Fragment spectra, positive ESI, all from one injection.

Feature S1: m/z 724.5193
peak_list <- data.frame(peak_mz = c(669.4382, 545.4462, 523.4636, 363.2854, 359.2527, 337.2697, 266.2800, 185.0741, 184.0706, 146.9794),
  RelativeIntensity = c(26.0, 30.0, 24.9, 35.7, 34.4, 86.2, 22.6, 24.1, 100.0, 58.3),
  annotation = c(NA, NA, NA, "C23H39O3+", "C23H35O3+", "C21H37O3+", "C18H36N+", NA, "C5H15NO4P+", NA))
Assignment: Ion formula probably C41H75NO7P+. A better scan would help confirm this. Confidence 0.77. RT 12.0 min.

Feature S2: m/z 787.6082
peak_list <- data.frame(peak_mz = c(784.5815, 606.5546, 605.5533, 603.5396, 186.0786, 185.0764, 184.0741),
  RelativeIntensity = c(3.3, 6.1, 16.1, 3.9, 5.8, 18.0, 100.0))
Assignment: Ion formula probably C44H85NO8P+. The selected precursor is its M+1 isotope peak. Confidence 0.88. RT 11.9 min.

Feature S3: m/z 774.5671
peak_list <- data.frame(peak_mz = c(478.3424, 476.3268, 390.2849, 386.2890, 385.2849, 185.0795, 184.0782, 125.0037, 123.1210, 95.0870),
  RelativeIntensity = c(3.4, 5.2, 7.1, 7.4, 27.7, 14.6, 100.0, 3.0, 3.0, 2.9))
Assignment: Ion formula probably C42H81NO9P+. A better scan would help confirm this. Some main peaks are unassigned, so the spectrum may be mixed. RT 12.2 min.

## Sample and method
Source: Homo sapiens
Instrument: maXis
Sample: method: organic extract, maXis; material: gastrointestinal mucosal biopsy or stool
Title: Human dataset
MassIVE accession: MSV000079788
